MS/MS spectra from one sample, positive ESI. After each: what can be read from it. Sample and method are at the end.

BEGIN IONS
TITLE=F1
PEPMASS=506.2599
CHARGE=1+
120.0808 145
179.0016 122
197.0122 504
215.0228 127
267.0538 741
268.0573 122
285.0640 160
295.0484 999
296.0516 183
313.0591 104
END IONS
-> By mass alone: 120.0808 C8H10N+. No confident formula. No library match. It comes off at 2.5 min.

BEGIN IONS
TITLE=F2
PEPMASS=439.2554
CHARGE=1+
55.0548 21
70.0655 146 C4H8N+
72.0811 556 C4H10N+
73.0844 23
86.0966 37
116.0707 999 C5H10NO2+
117.0741 47
167.0703 21
197.1285 61 C10H17N2O2+
215.1394 49 C10H19N2O3+
END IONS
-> C21H35N4O6+; most likely C21H34N4O6 as [M+H]+. No structure assigned. It comes off at 2.2 min.

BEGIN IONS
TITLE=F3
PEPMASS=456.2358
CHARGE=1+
70.0654 193 C4H8N+
72.0811 926 C4H10N+
86.0965 46 C5H12N+
87.0442 82 C4H7O2+
89.0598 191 C4H9O2+
113.0961 105 C7H13O+
116.0706 999 C5H10NO2+
133.0859 82 C6H13O3+
201.1119 109 C10H17O4+
214.1079 58 C10H16NO4+
END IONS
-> Tentative composition C19H39NO9P+. The call may need more than this one scan. It comes off at 2.5 min.

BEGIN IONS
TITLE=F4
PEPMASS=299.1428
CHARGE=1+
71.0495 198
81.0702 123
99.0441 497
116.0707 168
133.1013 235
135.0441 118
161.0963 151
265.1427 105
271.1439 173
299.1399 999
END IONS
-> By mass alone: 133.1013 C10H13+, 116.0707 C5H10NO2+, 81.0702 C6H9+, 71.0495 C4H7O+. Formula candidates: C14H23N2O3S+, score 0.28. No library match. It comes off at 2.4 min.

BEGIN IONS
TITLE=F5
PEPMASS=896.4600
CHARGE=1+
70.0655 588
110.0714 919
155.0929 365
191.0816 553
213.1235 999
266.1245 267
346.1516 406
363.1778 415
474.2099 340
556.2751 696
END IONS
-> By mass alone: 70.0655 C4H8N+. Commonly read as 70.0655 (proline immonium), though other structures fit. No confident formula. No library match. It comes off at 2.0 min.

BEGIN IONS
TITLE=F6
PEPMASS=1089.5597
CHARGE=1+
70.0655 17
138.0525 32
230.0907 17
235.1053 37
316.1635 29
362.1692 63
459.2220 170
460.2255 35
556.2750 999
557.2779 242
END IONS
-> Composition C52H78N10NaO14+; not identified further. This ion alone may not settle the call. Much of the strong signal is not assigned to this ion. It comes off at 2.0 min.

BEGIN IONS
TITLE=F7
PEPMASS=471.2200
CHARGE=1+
70.0655 999 C4H8N+
72.0811 82 C4H10N+
86.0966 210 C5H12N+
116.0708 279 C5H10NO2+
120.0810 72 C8H10N+
181.0494 79 C9H9O4+
213.1236 919 C10H17N2O3+
214.1268 90
349.1876 249 C17H25N4O4+
356.1977 120 C20H26N3O3+
END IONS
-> Tentative composition C24H31N4O6+. It comes off at 2.1 min.
Ranked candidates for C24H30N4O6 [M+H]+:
- O=C1CCC(C(=O)NC(Cc2ccccc2)C(=O)N2CCCC2C(=O)N2CCCC2C(=O)O)N1 (in silico) (0.13)
- something else (0.87)

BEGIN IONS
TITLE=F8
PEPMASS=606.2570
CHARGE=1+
85.0649 152 C5H9O+
89.0598 245 C4H9O2+
111.0805 165 C7H11O+
159.1169 170 C12H15+
279.2105 500 C21H27+
280.2146 140
297.2208 999 C21H29O+
298.2242 258
377.1780 169 C21H29O4S+
395.1885 403 C21H31O5S+
END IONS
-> Tentative composition C27H44NO12S+. It comes off at 2.4 min.

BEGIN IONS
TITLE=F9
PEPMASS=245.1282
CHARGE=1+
70.0655 616 C4H8N+
97.1013 658 C7H13+
107.0856 204 C8H11+
120.0809 797 C8H10N+
125.0598 200 C7H9O2+
125.0961 801 C8H13O+
189.1122 569
193.1224 411
211.1330 999
245.1292 631 precursor
END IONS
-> Composition C14H17N2O2+; not identified further. It comes off at 2.2 min.

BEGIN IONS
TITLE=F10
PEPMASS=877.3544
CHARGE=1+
69.0338 181 C4H5O+
85.0285 999 C4H5O2+
97.0285 533 C5H5O2+
127.0390 775 C6H7O3+
145.0496 625 C6H9O4+
147.1168 452 C11H15+
193.1223 653 C12H17O2+
211.1329 490 C12H19O3+
229.1435 260 C12H21O4+
373.1859 410 C18H29O8+
END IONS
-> Tentative composition C36H61O24+. This ion alone may not settle the call. It comes off at 2.4 min.

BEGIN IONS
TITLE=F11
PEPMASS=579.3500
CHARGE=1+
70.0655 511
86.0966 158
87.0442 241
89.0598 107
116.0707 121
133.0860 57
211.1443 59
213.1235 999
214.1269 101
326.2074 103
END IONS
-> By mass alone: 116.0707 C5H10NO2+, 89.0598 C4H9O2+, 87.0442 C4H7O2+, 86.0966 C5H12N+, 70.0655 C4H8N+. Commonly read as 86.0966 (leucine or isoleucine immonium), 70.0655 (proline immonium), though other structures fit. No confident formula. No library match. It comes off at 2.0 min.

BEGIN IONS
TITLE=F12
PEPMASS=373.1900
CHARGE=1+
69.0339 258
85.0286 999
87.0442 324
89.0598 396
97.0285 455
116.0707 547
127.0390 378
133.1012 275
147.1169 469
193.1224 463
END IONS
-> By mass alone: 147.1169 C11H15+, 133.1012 C10H13+, 116.0707 C5H10NO2+, 89.0598 C4H9O2+, 87.0442 C4H7O2+, 85.0286 C4H5O2+, 69.0339 C4H5O+. Commonly read as 89.0598 (polyethylene glycol unit), though other structures fit. No confident formula. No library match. It comes off at 2.2 min.

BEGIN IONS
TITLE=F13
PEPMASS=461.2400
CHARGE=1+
70.0655 287 C4H8N+
86.0966 176 C5H12N+
89.0598 260
102.0914 463 C5H12NO+
116.0708 138 C5H10NO2+
138.0528 219 C5H9NNaO2+
213.1237 140 C10H17N2O3+
246.1204 224 C11H17N3NaO2+
364.1848 249
461.2381 999 precursor
END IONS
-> Tentative composition C21H34N4NaO6+. This ion alone may not settle the call. It comes off at 2.2 min.

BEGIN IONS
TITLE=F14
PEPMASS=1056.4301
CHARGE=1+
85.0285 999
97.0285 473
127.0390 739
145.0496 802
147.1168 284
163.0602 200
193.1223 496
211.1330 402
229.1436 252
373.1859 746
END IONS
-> By mass alone: 147.1168 C11H15+, 85.0285 C4H5O2+. No confident formula. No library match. It comes off at 2.4 min.

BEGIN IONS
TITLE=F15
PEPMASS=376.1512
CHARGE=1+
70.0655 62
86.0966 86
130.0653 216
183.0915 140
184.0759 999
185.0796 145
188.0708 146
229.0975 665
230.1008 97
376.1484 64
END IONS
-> Formula candidates: C18H22N3O6+, score 0.63. If right, neutral C18H21N3O6, [M+H]+. Under C18H22N3O6+: peaks explained: 229.0975 C13H13N2O2+, 188.0708 C11H10NO2+, 184.0759 C12H10NO+, 183.0915 C12H11N2+, 130.0653 C9H8N+, 86.0966 C5H12N+, 70.0655 C4H8N+. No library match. It comes off at 2.1 min.

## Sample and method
Organism: Homo sapiens
Instrument: Q Exactive
This injection: method: C18 reverse phase, positive ESI, Q Exactive; time: day 14; material: feces; extract: ethanol-water (9:1)
Accession: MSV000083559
